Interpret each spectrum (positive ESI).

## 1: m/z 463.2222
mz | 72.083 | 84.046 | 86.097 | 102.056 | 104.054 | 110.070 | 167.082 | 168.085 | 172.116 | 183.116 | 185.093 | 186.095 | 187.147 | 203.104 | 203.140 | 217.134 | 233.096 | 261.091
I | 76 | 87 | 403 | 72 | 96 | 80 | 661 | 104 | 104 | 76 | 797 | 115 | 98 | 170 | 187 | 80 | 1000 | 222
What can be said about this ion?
Tentative composition C19H35N4O7S+. RT 168 s.
Peak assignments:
  m/z 261.091 C10H17N2O4S+
  m/z 217.134 C13H17N2O+
  m/z 203.140 C9H19N2O3+
  m/z 203.104 C8H15N2O4+
  m/z 185.093 C8H13N2O3+
  m/z 172.116 C9H18NS+
  m/z 167.082 C8H11N2O2+
  m/z 104.054 C4H10NS+
  m/z 102.056 C4H8NO2+
  m/z 86.097 C5H12N+
  m/z 84.046 C4H6NO+
Structure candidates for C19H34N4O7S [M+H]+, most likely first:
  CSCCC(N)C(=O)NC(CCC(=O)O)C(=O)NC(CC(C)C)C(=O)NC(C)C(=O)O (in silico), p=4%
  CCC(C)C(NC(=O)C(C)NC(=O)C(CCSC)NC(=O)C(N)CCC(=O)O)C(=O)O (in silico), p=3%
  CSCCC(NC(=O)C(N)CCC(=O)O)C(=O)NC(CC(C)C)C(=O)NC(C)C(=O)O (in silico), p=3%
  something else, p=90%

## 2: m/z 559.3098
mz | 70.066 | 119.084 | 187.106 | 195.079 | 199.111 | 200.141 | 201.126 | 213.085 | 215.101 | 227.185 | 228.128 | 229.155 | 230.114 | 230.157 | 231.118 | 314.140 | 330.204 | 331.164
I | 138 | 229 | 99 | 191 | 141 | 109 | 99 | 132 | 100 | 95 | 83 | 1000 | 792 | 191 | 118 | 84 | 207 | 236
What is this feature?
Ion C24H43N6O9+, likely [M+H]+ of C24H42N6O9; structure open. This scan alone may not settle the call. RT 170 s.
Peak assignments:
  m/z 331.164 C13H23N4O6+
  m/z 330.204 C15H28N3O5+
  m/z 230.114 C9H16N3O4+
  m/z 229.155 C11H21N2O3+
  m/z 215.101 C4H15N4O6+
  m/z 201.126 C9H17N2O3+
  m/z 200.141 C9H18N3O2+
  m/z 195.079 C12H9N3+•
  m/z 70.066 C4H8N+

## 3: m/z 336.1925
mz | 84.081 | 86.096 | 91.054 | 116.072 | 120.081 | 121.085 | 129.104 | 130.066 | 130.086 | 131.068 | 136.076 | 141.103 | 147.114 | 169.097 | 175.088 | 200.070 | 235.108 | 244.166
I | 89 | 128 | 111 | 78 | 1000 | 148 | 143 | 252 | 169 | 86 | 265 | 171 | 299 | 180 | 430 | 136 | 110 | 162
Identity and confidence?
Ion C17H26N3O4+, likely [M+H]+ of C17H25N3O4; structure open. RT 173 s.
Peak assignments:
  m/z 244.166 C11H22N3O3+ loss of C6H4O
  m/z 235.108 C12H15N2O3+
  m/z 175.088 C10H11N2O+
  m/z 169.097 C8H13N2O2+
  m/z 147.114 C6H15N2O2+
  m/z 141.103 C7H13N2O+
  m/z 136.076 C8H10NO+
  m/z 130.086 C6H12NO2+
  m/z 130.066 C9H8N+
  m/z 129.104 C6H13N2O+
  m/z 120.081 C8H10N+
  m/z 116.072 C5H10NO2+
  m/z 91.054 C7H7+
  m/z 86.096 C5H12N+
  m/z 84.081 C5H10N+

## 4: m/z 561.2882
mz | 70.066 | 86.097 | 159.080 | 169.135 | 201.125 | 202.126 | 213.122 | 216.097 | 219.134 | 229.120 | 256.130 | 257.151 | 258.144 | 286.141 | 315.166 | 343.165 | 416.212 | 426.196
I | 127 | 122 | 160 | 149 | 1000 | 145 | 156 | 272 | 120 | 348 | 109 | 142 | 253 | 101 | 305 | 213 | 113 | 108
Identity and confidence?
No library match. No formula scored well. Low-mass fragments fit 86.097 C5H12N+, 70.066 C4H8N+. RT 175 s.

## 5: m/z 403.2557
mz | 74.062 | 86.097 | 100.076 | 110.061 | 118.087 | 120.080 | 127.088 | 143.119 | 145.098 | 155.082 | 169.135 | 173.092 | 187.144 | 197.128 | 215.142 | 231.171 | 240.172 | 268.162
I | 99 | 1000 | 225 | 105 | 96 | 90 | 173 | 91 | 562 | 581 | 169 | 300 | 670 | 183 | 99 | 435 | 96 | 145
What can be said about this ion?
Ion C18H35N4O6+, likely [M+H]+ of C18H34N4O6; structure open. RT 176 s.
Peak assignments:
  m/z 240.172 C12H22N3O2+
  m/z 231.171 C11H23N2O3+
  m/z 215.142 C10H19N2O3+
  m/z 187.144 C9H19N2O2+
  m/z 173.092 C7H13N2O3+
  m/z 169.135 C9H17N2O+
  m/z 155.082 C7H11N2O2+
  m/z 145.098 C6H13N2O2+
  m/z 143.119 C7H15N2O+
  m/z 127.088 C6H11N2O+
  m/z 120.080 C8H10N+
  m/z 118.087 C5H12NO2+
  m/z 110.061 C6H8NO+
  m/z 100.076 C5H10NO+
  m/z 86.097 C5H12N+
  m/z 74.062 C3H8NO+

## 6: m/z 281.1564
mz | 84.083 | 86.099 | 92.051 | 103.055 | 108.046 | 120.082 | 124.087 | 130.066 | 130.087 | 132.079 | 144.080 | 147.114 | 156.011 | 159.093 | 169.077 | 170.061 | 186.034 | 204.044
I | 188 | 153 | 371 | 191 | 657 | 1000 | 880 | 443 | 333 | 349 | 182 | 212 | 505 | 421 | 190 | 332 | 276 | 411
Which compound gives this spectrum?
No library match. No formula scored well. Low-mass fragments fit 103.055 C8H7+, 92.051 C6H6N+. RT 178 s.

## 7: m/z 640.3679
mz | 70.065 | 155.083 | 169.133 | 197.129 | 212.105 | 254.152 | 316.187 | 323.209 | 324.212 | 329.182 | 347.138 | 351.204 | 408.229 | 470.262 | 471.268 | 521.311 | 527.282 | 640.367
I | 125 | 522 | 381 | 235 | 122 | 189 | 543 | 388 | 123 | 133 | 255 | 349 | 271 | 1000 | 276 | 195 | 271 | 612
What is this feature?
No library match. No formula scored well. Low-mass fragments fit 70.065 C4H8N+. RT 179 s.

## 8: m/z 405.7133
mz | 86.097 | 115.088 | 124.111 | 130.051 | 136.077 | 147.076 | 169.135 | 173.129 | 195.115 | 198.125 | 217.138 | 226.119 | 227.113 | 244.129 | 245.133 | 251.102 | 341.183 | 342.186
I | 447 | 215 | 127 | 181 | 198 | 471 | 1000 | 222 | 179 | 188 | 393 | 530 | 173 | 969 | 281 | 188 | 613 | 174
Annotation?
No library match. No formula scored well. Low-mass fragments fit 147.076 C5H11N2O3+, 136.077 C8H10NO+, 115.088 C5H11N2O+, 86.097 C5H12N+. RT 181 s.

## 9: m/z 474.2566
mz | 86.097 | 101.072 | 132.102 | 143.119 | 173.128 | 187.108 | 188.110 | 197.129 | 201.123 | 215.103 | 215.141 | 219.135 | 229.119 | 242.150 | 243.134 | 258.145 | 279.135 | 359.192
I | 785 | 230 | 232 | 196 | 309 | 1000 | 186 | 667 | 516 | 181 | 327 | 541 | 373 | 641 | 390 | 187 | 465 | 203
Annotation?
Ion C20H36N5O8+, likely [M+H]+ of C20H35N5O8; structure open. This scan alone may not settle the call. RT 184 s.
Peak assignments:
  m/z 359.192 C15H27N4O6+
  m/z 279.135 C14H19N2O4+
  m/z 258.145 C11H20N3O4+
  m/z 243.134 C11H19N2O4+
  m/z 242.150 C11H20N3O3+
  m/z 229.119 C10H17N2O4+
  m/z 219.135 C9H19N2O4+
  m/z 215.141 C10H19N2O3+
  m/z 215.103 C9H15N2O4+
  m/z 201.123 C9H17N2O3+
  m/z 197.129 C10H17N2O2+
  m/z 187.108 C8H15N2O3+
  m/z 143.119 C7H15N2O+
  m/z 132.102 C6H14NO2+
  m/z 101.072 C4H9N2O+
  m/z 86.097 C5H12N+

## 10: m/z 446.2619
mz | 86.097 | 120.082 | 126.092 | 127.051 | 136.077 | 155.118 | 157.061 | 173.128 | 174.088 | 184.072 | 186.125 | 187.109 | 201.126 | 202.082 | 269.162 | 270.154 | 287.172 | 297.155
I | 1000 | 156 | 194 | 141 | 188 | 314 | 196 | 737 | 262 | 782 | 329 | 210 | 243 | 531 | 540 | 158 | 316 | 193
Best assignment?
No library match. No formula scored well. Low-mass fragments fit 136.077 C8H10NO+, 120.082 C8H10N+, 86.097 C5H12N+. RT 190 s.

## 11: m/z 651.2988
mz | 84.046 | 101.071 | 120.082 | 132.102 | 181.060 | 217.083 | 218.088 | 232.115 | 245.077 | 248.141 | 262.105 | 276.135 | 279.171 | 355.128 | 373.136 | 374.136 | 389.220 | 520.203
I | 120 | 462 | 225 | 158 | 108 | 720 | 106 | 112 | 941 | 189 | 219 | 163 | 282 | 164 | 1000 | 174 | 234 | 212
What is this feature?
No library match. No formula scored well. Low-mass fragments fit 120.082 C8H10N+, 101.071 C4H9N2O+. RT 204 s.

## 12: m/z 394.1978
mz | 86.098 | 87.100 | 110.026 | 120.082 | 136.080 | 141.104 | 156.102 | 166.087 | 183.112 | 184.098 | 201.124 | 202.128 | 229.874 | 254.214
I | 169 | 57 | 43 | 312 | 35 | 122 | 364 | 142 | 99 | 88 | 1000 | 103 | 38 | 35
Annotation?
Tentatively Asp-Ile-Phe, CCC(C)C(NC(=O)C(N)CC(=O)O)C(=O)NC(Cc1ccccc1)C(=O)O or a related isomer (C19H27N3O6, [M+H]+). Likely class: Polypeptides. RT 213 s.
Peak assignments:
  m/z 201.124 C9H17N2O3+
  m/z 184.098 C9H14NO3+
  m/z 166.087 C9H12NO2+
  m/z 156.102 C8H14NO2+
  m/z 141.104 C7H13N2O+
  m/z 120.082 C8H10N+
  m/z 86.098 C5H12N+
Structure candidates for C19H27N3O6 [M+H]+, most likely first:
  Asp-Ile-Phe, CCC(C)C(NC(=O)C(N)CC(=O)O)C(=O)NC(Cc1ccccc1)C(=O)O, p=51%
  Asp-Leu-Phe, CC(C)CC(NC(=O)C(N)CC(=O)O)C(=O)NC(Cc1ccccc1)C(=O)O, p=7%
  something else, p=42%

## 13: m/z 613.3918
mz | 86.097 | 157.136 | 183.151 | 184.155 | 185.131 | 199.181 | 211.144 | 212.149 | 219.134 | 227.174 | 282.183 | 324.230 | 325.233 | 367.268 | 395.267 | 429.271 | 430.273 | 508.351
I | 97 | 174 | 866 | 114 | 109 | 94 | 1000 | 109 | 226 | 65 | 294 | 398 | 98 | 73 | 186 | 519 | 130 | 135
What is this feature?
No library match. No formula scored well. Low-mass fragments fit 86.097 C5H12N+. RT 230 s.

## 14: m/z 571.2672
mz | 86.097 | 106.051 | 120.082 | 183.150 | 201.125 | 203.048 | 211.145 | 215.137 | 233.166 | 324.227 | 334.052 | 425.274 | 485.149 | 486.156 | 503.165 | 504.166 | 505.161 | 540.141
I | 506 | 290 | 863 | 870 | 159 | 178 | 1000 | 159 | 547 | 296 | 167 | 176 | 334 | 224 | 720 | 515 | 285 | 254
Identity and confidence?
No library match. No formula scored well. Low-mass fragments fit 120.082 C8H10N+, 86.097 C5H12N+. RT 233 s.

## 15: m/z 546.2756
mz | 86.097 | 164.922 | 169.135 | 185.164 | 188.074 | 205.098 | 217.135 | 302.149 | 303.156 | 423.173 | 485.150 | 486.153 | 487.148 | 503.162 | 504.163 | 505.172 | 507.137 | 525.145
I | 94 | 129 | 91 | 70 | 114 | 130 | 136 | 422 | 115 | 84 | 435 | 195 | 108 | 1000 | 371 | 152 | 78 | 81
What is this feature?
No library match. No formula scored well. Low-mass fragments fit 86.097 C5H12N+. RT 233 s.

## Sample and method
Sample origin: Acinonyx jubatus
Acquired on: maXis
Treatment: pre-transition diet
Health: healthy
Material: feces
Study: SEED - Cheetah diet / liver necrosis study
Tags: cheetah, liver, diet, food, fecal
